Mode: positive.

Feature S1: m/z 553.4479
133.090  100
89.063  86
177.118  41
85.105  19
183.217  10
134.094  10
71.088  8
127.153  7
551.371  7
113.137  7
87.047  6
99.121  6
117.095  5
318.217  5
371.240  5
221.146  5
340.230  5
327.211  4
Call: Ion formula probably C28H61N2O8+. Another ion of the same compound would help confirm this. Much of the strong signal is not assigned to this ion. tR 7.4 min.

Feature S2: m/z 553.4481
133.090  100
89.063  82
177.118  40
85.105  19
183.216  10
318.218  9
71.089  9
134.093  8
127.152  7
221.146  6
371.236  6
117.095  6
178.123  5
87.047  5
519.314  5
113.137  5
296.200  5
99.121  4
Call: Ion formula probably C28H61N2O8+. Another ion of the same compound would help confirm this. Much of the strong signal is not assigned to this ion. tR 7.4 min.

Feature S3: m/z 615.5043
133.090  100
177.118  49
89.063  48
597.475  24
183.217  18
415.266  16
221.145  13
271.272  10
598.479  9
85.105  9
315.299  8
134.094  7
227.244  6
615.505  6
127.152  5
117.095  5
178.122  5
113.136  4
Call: Ion formula probably C37H68NaO5+. This spectrum alone may not be enough to confirm it. Much of the strong signal is not assigned to this ion. tR 7.6 min.

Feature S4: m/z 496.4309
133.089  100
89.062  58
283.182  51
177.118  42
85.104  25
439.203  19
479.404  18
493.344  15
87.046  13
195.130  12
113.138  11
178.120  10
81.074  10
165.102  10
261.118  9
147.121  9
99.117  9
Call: Mass differences fit NH3 to 479.404. By mass alone: 99.117 C7H15+. tR 7.9 min.

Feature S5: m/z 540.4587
133.089  100
89.062  63
327.211  28
177.116  26
523.432  18 = C32H59O5+ (NH3 lost)
117.095  15
197.230  13
134.093  10
328.213  10
113.132  9 = C8H17+
389.258  8
447.306  8
99.083  7
285.281  7 = C18H37O2+
175.137  7
283.187  6
103.077  6 = C5H11O2+
505.357  6
Call: Ion formula probably C32H62NO5+. A better scan would help confirm this. Confidence 0.69. tR 8.0 min.

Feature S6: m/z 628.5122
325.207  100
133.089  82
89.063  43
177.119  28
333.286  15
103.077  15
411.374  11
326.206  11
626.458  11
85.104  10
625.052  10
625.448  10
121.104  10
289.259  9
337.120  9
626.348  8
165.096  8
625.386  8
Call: By mass alone: 103.077 C5H11O2+. tR 8.0 min.

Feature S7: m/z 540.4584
133.089  100
327.207  54
177.116  40
89.062  40
115.079  20
149.062  16
134.094  13
117.093  12 = C6H13O2+
239.156  11
221.145  11
265.172  11
121.067  10
289.259  9
283.182  9
333.289  9
389.260  9
538.390  8
537.314  8
Call: Ion formula probably C32H62NO5+. A better scan would help confirm this. Confidence 0.67. tR 8.0 min.

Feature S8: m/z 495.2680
495.268  100 = C30H40O4P+ precursor
439.204  34 = C26H32O4P+ (C4H8 lost)
493.342  13
383.140  9 = C22H24O4P+
251.037  8
440.209  6
133.090  5
89.063  4
205.032  3
492.348  3
261.113  3
283.182  2
121.104  2
149.135  2
177.117  2
233.028  2
441.219  2 = C26H34O4P+ (C4H6 lost)
252.040  2
Call: C30H40O4P+; most likely C30H39O4P as [M+H]+. No structure assigned. A better scan would help confirm this. Confidence 0.77. tR 8.1 min.
Candidates for C30H39O4P [M+H]+, with the chance of each: 0.33 tris(4-tert-butylphenyl) phosphate, CC(C)(C)c1ccc(OP(=O)(Oc2ccc(C(C)(C)C)cc2)Oc2ccc(C(C)(C)C)cc2)cc1; 0.10 tris[4-(2-methylpropyl)phenyl] phosphate, CC(C)Cc1ccc(OP(=O)(Oc2ccc(CC(C)C)cc2)Oc2ccc(CC(C)C)cc2)cc1; 0.57 something else

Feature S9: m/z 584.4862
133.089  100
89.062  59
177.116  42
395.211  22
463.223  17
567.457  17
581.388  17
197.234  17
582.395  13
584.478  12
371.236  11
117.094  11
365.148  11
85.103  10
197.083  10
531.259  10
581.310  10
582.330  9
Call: Mass differences fit NH3 to 567.457. By mass alone: 85.103 C6H13+. tR 8.1 min.

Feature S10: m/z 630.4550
117.093  100 = C6H13O2+
175.136  60
389.256  59
447.302  50
621.430  39
233.179  37
505.341  33
313.205  32
99.083  31
563.388  27
157.126  23
331.214  20 = C17H31O6+
157.108  17
87.046  17
255.163  15
411.143  15
371.244  15 = C18H36NaO6+
577.404  14
Call: Ion formula probably C32H65NNaO9+. Another ion of the same compound would help confirm this. Confidence 0.85. tR 8.6 min.

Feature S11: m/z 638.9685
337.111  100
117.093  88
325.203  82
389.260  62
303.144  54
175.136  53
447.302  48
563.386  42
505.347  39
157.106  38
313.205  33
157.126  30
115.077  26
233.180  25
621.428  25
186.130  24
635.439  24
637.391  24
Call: By mass alone: 117.093 C6H13O2+, 115.077 C6H11O2+. tR 8.6 min.

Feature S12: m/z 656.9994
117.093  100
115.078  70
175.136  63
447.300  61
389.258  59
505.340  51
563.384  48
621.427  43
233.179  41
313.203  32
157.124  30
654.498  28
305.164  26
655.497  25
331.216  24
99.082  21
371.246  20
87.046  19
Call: By mass alone: 157.124 C9H17O2+, 117.093 C6H13O2+, 87.046 C4H7O2+. tR 8.9 min.

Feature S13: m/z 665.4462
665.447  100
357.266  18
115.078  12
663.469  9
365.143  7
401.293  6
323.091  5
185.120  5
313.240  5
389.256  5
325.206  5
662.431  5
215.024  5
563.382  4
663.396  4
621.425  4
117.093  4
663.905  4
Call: By mass alone: 117.093 C6H13O2+. tR 8.9 min.

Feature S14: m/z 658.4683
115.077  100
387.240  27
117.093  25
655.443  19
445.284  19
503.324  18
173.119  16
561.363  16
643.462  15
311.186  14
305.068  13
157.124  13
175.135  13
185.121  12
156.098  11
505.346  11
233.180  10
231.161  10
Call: Ranked ion formulas (unconfirmed): C39H64NO7+, score 0.24. By mass alone: 117.093 C6H13O2+, 115.077 C6H11O2+. tR 8.9 min.

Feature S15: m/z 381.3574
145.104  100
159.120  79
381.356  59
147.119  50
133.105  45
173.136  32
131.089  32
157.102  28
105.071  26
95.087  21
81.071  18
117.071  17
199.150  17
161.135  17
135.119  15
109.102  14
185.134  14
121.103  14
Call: C28H45+; most likely C28H48O2 as [M+H-2H2O]+. No structure assigned. Much of the strong signal is not assigned to this ion. tR 9.0 min.

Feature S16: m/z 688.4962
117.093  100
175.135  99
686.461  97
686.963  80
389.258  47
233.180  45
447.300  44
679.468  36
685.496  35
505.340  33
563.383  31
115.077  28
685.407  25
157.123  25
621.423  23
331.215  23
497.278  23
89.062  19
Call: By mass alone: 117.093 C6H13O2+, 115.077 C6H11O2+. tR 9.0 min.

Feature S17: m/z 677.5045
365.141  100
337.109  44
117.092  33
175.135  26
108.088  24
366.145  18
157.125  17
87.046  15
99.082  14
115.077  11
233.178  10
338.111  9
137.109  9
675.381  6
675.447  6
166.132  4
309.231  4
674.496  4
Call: Ion formula probably C37H70N2NaO7+. A better scan would help confirm this. tR 9.0 min.

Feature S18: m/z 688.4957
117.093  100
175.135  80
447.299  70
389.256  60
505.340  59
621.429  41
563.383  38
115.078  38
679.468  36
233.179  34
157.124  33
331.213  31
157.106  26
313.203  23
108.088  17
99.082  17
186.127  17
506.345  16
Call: By mass alone: 157.124 C9H17O2+, 117.093 C6H13O2+. tR 9.1 min.

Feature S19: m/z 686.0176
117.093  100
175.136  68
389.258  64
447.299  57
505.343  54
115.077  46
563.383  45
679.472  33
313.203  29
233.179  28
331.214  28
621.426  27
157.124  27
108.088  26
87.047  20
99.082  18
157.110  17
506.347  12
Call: By mass alone: 117.093 C6H13O2+, 115.077 C6H11O2+, 99.082 C6H11O+. tR 9.1 min.

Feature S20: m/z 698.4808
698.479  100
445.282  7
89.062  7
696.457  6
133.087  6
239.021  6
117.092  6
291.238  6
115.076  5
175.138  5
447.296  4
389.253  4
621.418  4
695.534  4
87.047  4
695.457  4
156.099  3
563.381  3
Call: Ion formula probably C38H69NO8P+. A better scan would help confirm this. tR 9.2 min.

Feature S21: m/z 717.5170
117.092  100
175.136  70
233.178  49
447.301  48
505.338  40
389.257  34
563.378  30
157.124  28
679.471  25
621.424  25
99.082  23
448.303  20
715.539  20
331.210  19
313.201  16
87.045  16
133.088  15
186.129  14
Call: By mass alone: 157.124 C9H17O2+, 99.082 C6H11O+, 87.045 C4H7O2+. tR 9.2 min.

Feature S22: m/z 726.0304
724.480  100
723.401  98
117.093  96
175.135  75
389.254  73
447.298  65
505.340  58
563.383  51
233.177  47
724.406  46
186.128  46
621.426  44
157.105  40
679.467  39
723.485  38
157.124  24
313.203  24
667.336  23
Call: By mass alone: 117.093 C6H13O2+. tR 9.2 min.

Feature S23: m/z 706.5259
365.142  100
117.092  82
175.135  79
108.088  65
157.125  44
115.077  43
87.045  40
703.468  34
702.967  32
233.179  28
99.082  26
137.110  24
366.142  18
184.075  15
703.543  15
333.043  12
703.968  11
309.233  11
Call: By mass alone: 115.077 C6H11O2+, 87.045 C4H7O2+. tR 9.2 min.

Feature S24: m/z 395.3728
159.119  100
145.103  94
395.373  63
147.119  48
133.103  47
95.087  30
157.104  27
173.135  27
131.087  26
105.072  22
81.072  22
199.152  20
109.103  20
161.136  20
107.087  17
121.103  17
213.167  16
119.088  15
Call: Ion formula probably C29H47+. A better scan would help confirm this. Much of the strong signal is not assigned to this ion. tR 9.3 min.

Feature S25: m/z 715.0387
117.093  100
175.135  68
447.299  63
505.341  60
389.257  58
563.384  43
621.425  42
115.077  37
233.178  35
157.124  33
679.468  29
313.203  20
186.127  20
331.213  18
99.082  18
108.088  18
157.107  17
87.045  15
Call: By mass alone: 157.124 C9H17O2+, 115.077 C6H11O2+, 99.082 C6H11O+, 87.045 C4H7O2+. tR 9.3 min.

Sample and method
Source: Homo sapiens
Instrument: maXis
Preparation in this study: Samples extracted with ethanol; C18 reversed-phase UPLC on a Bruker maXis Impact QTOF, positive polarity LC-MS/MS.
This injection: clinical group: healthy late preterm infant; material: oral cavity swab; method: C18 RP-UPLC maXis Impact positive mode
Keywords: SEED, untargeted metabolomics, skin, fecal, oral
